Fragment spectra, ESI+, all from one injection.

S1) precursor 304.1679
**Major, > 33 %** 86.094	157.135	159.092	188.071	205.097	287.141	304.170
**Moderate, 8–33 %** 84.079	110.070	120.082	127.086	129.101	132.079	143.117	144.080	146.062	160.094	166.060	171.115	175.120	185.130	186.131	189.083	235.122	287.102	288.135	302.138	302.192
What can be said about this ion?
Losses from the precursor: NH3 to 287.141. Fragments with one fitting formula: 157.135 C8H17N2O+. Eluted at 2.3 min.

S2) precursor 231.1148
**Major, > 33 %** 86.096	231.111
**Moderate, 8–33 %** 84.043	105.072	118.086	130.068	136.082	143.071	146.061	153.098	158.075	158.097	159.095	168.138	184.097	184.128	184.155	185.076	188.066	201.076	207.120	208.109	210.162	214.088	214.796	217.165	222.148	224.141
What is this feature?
Ion formula C13H15N2O2+; adduct and structure open. This scan alone may not settle the call. Eluted at 2.3 min.

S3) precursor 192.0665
**Major, > 33 %** 146.061 [C9H8NO+ (loss of CH2O2)]	192.067 [C10H10NO3+ precursor]
**Moderate, 8–33 %** 128.050 [C9H6N+ (loss of CH2O2 + H2O)]	147.063
What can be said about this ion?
Ion formula probably C10H10NO3+. This scan alone may not settle the call. Eluted at 2.3 min.
Candidates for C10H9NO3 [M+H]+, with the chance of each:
- (2-oxo-2,3-dihydro-1H-indol-3-yl)acetic acid, O=C(O)CC1C(O)=Nc2ccccc21: 0.14
- 3-oxo-2,4-dihydro-1H-quinoline-2-carboxylic acid, O=C(O)C1Nc2ccccc2CC1=O: 0.04
- none of these: 0.82

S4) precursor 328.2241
**Major, > 33 %** 136.076 [C8H10NO+]	197.130 [C10H17N2O2+]	213.161 [C11H21N2O2+]	215.142	328.225 [C16H30N3O4+ precursor]
**Moderate, 8–33 %** 86.095	116.070 [C5H10NO2+]	120.080 [C8H10N+]	129.102 [C6H13N2O+]	169.134 [C9H17N2O+]	170.139	183.150 [C10H19N2O+]	185.166 [C10H21N2O+]	211.143 [C11H19N2O2+]	229.152	326.150	326.177
**Minor, ≤ 8 %** 137.080	147.115	155.120	156.075	166.059	208.027	226.128	227.101 [C10H15N2O4+]	229.123	230.160	231.171 [C11H23N2O3+ (loss of C5H7NO)]
What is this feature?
Ion formula probably C16H30N3O4+. Eluted at 2.3 min.

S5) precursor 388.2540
**Major, > 33 %** 371.229 [C16H35O9+ (loss of NH3)]	388.255 [C16H38NO9+ precursor]
**Moderate, 8–33 %** 86.096	89.058	133.088	177.114 [C8H17O4+]	372.233	386.166	386.205	386.237
**Minor, ≤ 8 %** 84.083	110.073	116.071	120.080	129.101	132.102	155.084	167.085	187.148 [C14H19+]	193.101	201.127 [C14H17O+]	208.080	216.091	217.132	225.060	265.165	370.154	377.195
Best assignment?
Ion formula probably C16H38NO9+. This spectrum alone may not be enough to confirm it. Eluted at 2.3 min.

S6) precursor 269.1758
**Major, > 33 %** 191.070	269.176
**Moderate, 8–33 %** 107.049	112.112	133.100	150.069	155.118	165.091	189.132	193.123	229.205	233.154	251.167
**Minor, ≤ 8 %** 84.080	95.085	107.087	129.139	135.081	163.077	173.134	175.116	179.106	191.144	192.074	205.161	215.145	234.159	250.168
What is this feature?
Ion C15H25O4+, likely [M+H]+ of C15H24O4; structure open. Eluted at 2.4 min.

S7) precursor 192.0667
**Major, > 33 %** 146.061 [C9H8NO+ (loss of CH2O2)]	174.055 [C10H8NO2+ (loss of H2O)]	192.067 [C10H10NO3+ precursor]
**Moderate, 8–33 %** 128.050 [C9H6N+ (loss of CH2O2 + H2O)]	147.064
**Minor, ≤ 8 %** 175.059
Identity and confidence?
[M+H]+ of C10H9NO3, probably (2-oxo-2,3-dihydro-1H-indol-3-yl)acetic acid, O=C(O)CC1C(O)=Nc2ccccc21. Likely class: Indoles and derivatives. Eluted at 2.4 min.
Candidates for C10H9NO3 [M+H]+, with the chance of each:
- (2-oxo-2,3-dihydro-1H-indol-3-yl)acetic acid, O=C(O)CC1C(O)=Nc2ccccc21: 0.78
- 4-hydroxy-1,2-dihydroquinoline-2-carboxylic acid, O=C(O)C1C=C(O)c2ccccc2N1: 0.03
- none of these: 0.19

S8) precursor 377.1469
**Major, > 33 %** 243.089	377.147 [C17H21N4O6+ precursor]
**Moderate, 8–33 %** 172.088 [C10H10N3+]
**Minor, ≤ 8 %** 84.080 [C5H10N+]	86.096 [C5H12N+]	116.070 [C5H10NO2+]	120.081 [C8H10N+]	129.103 [C6H13N2O+]	136.074	137.045	166.084	173.095 [C12H13O+]	198.067 [C11H8N3O+]	200.080 [C11H10N3O+]	200.129	215.110	216.077 [C11H10N3O2+]	244.094	263.107	263.134	323.192	341.202	359.137 [C17H19N4O5+ (loss of H2O)]	359.199	359.223	360.169	375.167	375.215
What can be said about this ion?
[M+H]+ of C17H20N4O6, probably Riboflavin, Cc1cc2nc3c(=O)[nH]c(=O)nc-3n(CC(O)C(O)C(O)CO)c2cc1C. Likely class: Pteridines and derivatives. Eluted at 2.4 min.
Candidates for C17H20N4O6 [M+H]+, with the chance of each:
- Riboflavin, Cc1cc2nc3c(=O)[nH]c(=O)nc-3n(CC(O)C(O)C(O)CO)c2cc1C: 0.71
- Cc1cc2nc(-c3nnco3)c(=O)n(CC(O)C(O)C(O)CO)c2cc1C: 0.10
- Cc1cc2nc3[nH]c(=O)n(CC(O)C(O)C(O)CO)c(=O)c3nc2cc1C: 0.06
- Cc1cccc2c1nc1c(=O)n(C)c(=O)nc-1n2CC(O)C(O)C(O)CO: 0.04
- none of these: 0.09

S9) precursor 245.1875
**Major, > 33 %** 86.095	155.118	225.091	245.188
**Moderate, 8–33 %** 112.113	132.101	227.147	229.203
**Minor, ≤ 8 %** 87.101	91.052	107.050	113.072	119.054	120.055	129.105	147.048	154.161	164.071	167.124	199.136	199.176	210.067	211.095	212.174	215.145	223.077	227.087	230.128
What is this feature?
Ion C12H25N2O3+, likely [M+H]+ of C12H24N2O3; structure open. Eluted at 2.4 min.

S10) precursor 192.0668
**Major, > 33 %** 146.061 [C9H8NO+ (loss of CH2O2)]	174.056 [C10H8NO2+ (loss of H2O)]	192.066 [C10H10NO3+ precursor]
**Moderate, 8–33 %** 128.050 [C9H6N+ (loss of CH2O2 + H2O)]	147.064
**Minor, ≤ 8 %** 175.059
What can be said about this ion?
[M+H]+ of C10H9NO3, probably (2-oxo-2,3-dihydro-1H-indol-3-yl)acetic acid, O=C(O)CC1C(O)=Nc2ccccc21. Likely class: Indoles and derivatives. Eluted at 2.4 min.
Candidates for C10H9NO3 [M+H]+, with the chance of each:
- (2-oxo-2,3-dihydro-1H-indol-3-yl)acetic acid, O=C(O)CC1C(O)=Nc2ccccc21: 0.78
- 4-hydroxy-1,2-dihydroquinoline-2-carboxylic acid, O=C(O)C1C=C(O)c2ccccc2N1: 0.03
- none of these: 0.19

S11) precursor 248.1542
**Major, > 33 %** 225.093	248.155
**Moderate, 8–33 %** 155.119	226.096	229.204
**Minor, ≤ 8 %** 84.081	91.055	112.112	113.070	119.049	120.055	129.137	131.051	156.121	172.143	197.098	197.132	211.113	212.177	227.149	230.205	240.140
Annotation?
Fragments with one fitting formula: 112.112 C7H14N+, 84.081 C5H10N+. Eluted at 2.4 min.

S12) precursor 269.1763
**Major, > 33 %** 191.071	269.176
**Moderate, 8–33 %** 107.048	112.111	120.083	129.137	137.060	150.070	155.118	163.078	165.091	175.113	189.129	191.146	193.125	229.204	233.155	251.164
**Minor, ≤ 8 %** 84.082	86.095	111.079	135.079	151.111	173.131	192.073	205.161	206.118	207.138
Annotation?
Ion C15H25O4+, likely [M+H]+ of C15H24O4; structure open. Eluted at 2.4 min.

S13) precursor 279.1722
**Major, > 33 %** 120.081 [C8H10N+]	279.172 [C15H23N2O3+ precursor]
**Minor, ≤ 8 %** 121.086	129.100	132.103 [C6H14NO2+]	233.163	263.177
Identity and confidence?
[M+H]+ of C15H22N2O3; a weak lead is H-Phe-Leu-OH, CC(C)CC(NC(=O)C(N)Cc1ccccc1)C(=O)O or something close to it. Likely class: Carboxylic acids and derivatives. Eluted at 2.4 min.

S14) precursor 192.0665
**Major, > 33 %** 146.061 [C9H8NO+ (loss of CH2O2)]	174.055 [C10H8NO2+ (loss of H2O)]	192.066 [C10H10NO3+ precursor]
**Moderate, 8–33 %** 120.081 [C8H10N+ (loss of C2O3)]
**Minor, ≤ 8 %** 128.049 [C9H6N+ (loss of CH2O2 + H2O)]	147.064	175.059
What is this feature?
[M+H]+ of C10H9NO3, probably (2-oxo-2,3-dihydro-1H-indol-3-yl)acetic acid, O=C(O)CC1C(O)=Nc2ccccc21. Likely class: Indoles and derivatives. Eluted at 2.4 min.
Candidates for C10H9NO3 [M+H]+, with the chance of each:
- (2-oxo-2,3-dihydro-1H-indol-3-yl)acetic acid, O=C(O)CC1C(O)=Nc2ccccc21: 0.78
- 4-hydroxy-1,2-dihydroquinoline-2-carboxylic acid, O=C(O)C1C=C(O)c2ccccc2N1: 0.03
- none of these: 0.19

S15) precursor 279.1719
**Major, > 33 %** 120.081 [C8H10N+]	279.173 [C15H23N2O3+ precursor]
**Moderate, 8–33 %** 121.083
**Minor, ≤ 8 %** 84.077	86.096 [C5H12N+]	136.073	233.163	246.145	264.170
Identity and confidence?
Ion C15H23N2O3+, likely [M+H]+ of C15H22N2O3; structure open. Likely class: Carboxylic acids and derivatives. This scan alone may not settle the call. Eluted at 2.4 min.

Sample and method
Organism or sample type: Mus musculus
MS platform: maXis
Preparation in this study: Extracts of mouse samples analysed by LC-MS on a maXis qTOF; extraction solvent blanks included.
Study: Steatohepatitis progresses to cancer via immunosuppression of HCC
